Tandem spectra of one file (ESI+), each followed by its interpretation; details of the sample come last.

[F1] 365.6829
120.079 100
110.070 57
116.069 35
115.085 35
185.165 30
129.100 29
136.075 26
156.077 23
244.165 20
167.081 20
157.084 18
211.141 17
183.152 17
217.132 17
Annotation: By mass alone: 116.069 C5H10NO2+, 115.085 C5H11N2O+. No confident formula. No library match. tR 259 s.

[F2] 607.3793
213.123 100
296.197 62
197.128 49 C10H17N2O2+
395.265 40
169.133 24 C9H17N2O+
607.380 15 C30H51N6O7+ precursor
297.199 10
367.270 9
214.126 9
396.268 8
116.069 6 C5H10NO2+
312.194 6 C20H26NO2+
198.131 4
268.200 3
Annotation: Tentatively CC(C)C(NC(=O)C1CCCN1)C(=O)NC(C(=O)NC(C(=O)N1CCCC1C(=O)N1CCCC1C(=O)O)C(C)C)C(C)C or a related isomer (C30H50N6O7, [M+H]+). Class: Polypeptides. tR 268 s.
Candidates for C30H50N6O7 [M+H]+, with the chance of each: CC(C)C(NC(=O)C1CCCN1)C(=O)NC(C(=O)NC(C(=O)N1CCCC1C(=O)N1CCCC1C(=O)O)C(C)C)C(C)C: 0.65; CC(C)C(N)C(=O)N1CCCC1C(=O)NC(C(=O)NC(C(=O)N1CCCC1C(=O)N1CCCC1C(=O)O)C(C)C)C(C)C (in silico): 0.04; none of these: 0.31

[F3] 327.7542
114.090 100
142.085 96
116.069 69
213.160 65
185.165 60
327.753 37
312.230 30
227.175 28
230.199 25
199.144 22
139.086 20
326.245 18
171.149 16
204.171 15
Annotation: By mass alone: 116.069 C5H10NO2+. No confident formula. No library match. tR 278 s.

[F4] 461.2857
110.070 100 C5H8N3+
223.155 59
251.150 57
427.301 33
178.133 21 C10H16N3+
183.150 14
409.291 14
461.285 12 C23H37N6O4+ precursor
99.090 12 C5H11N2+
459.330 10
428.308 10
224.159 9
229.154 7
120.079 7 C8H10N+
Annotation: Best ion formula, uncertain: C23H37N6O4+. tR 284 s.

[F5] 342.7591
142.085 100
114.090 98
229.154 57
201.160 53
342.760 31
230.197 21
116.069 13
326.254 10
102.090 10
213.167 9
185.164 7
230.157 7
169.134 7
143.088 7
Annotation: By mass alone: 116.069 C5H10NO2+. No confident formula. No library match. tR 285 s.

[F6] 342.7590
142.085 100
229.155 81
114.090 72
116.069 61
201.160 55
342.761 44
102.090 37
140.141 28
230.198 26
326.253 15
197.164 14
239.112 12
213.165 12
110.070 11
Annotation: By mass alone: 140.141 C9H18N+, 116.069 C5H10NO2+. No confident formula. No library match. tR 288 s.

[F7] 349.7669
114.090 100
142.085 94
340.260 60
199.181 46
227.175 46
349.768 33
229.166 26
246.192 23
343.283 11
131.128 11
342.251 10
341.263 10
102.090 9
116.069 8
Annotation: By mass alone: 131.128 C5H15N4+, 116.069 C5H10NO2+. No confident formula. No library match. tR 289 s.

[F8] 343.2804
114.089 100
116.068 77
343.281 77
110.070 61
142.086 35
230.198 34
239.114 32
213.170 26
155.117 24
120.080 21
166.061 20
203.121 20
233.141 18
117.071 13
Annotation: By mass alone: 116.068 C5H10NO2+. No confident formula. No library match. tR 292 s.

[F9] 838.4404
838.444 100 C41H60N9O10+ precursor
594.324 79
337.223 56
365.218 55
230.113 36
595.327 23
609.339 22
252.133 15
155.080 13 C7H11N2O2+
183.149 12 C10H19N2O+
245.128 12
217.133 11 C13H17N2O+
366.221 11
338.226 11
Annotation: Tentatively CCC(C)C(NC(=O)C1CCCN1C(=O)CNC(=O)C1CCCN1C(=O)C(Cc1ccccc1)NC(=O)C1CCCN1)C(=O)N1CCCC1C(=O)NC(CC(N)=O)C(=O)O or a related isomer (C41H59N9O10, [M+H]+). Class: Peptidomimetics. tR 299 s.
Candidates for C41H59N9O10 [M+H]+, with the chance of each: CCC(C)C(NC(=O)C1CCCN1C(=O)CNC(=O)C1CCCN1C(=O)C(Cc1ccccc1)NC(=O)C1CCCN1)C(=O)N1CCCC1C(=O)NC(CC(N)=O)C(=O)O: 0.52; CC(C)CC(NC(=O)C1CCCN1C(=O)CNC(=O)C1CCCN1C(=O)C(Cc1ccccc1)NC(=O)C1CCCN1)C(=O)N1CCCC1C(=O)NC(CC(N)=O)C(=O)O (in silico): 0.05; none of these: 0.43

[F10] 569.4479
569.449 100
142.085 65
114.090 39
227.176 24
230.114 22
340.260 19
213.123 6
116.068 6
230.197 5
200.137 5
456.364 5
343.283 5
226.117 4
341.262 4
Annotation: By mass alone: 116.068 C5H10NO2+. Tentative formulas, best first: C32H61N2O6+ 0.21. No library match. tR 303 s.

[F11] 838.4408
594.324 100
838.445 61 C41H60N9O10+ precursor
365.218 51
337.221 44
213.124 34 C15H17O+
609.339 27
704.519 22
366.220 19
230.113 18
245.128 18
595.326 16
155.080 14 C7H11N2O2+
596.324 12
252.134 12
Annotation: Ion C41H60N9O10+, likely [M+H]+ of C41H59N9O10; structure open. This scan alone may not settle the call. tR 304 s.
Candidates for C41H59N9O10 [M+H]+, with the chance of each: CCC(C)C(NC(=O)C1CCCN1C(=O)CNC(=O)C1CCCN1C(=O)C(Cc1ccccc1)NC(=O)C1CCCN1)C(=O)N1CCCC1C(=O)NC(CC(N)=O)C(=O)O: 0.42; CC(C)CC(NC(=O)C1CCCN1C(=O)CNC(=O)C1CCCN1C(=O)C(Cc1ccccc1)NC(=O)C1CCCN1)C(=O)N1CCCC1C(=O)NC(CC(N)=O)C(=O)O (in silico): 0.04; none of these: 0.54

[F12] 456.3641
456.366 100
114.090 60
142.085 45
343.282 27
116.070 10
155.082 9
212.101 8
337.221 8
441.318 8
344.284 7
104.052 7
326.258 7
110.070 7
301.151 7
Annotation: By mass alone: 116.070 C5H10NO2+. No confident formula. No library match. tR 306 s.

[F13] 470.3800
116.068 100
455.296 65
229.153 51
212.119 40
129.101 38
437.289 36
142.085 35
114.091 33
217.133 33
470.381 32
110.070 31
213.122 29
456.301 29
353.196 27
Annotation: By mass alone: 116.068 C5H10NO2+. No confident formula. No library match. tR 312 s.

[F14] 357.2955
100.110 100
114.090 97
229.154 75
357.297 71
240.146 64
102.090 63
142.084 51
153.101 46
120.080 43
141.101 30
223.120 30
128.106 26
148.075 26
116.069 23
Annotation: By mass alone: 116.069 C5H10NO2+, 100.110 C6H14N+. Tentative formulas, best first: C22H37N4+ 0.16. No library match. tR 319 s.

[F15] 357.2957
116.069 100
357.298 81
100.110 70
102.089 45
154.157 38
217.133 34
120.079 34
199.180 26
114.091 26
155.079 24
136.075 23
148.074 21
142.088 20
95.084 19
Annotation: By mass alone: 154.157 C10H20N+, 116.069 C5H10NO2+, 100.110 C6H14N+. No confident formula. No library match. tR 322 s.

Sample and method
Organism: Xenorhabdus
Mass spectrometer: impact
Preparation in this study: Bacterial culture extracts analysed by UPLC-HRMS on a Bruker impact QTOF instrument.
Dataset: Xenorhabdus Photorhabdus GoetheUni
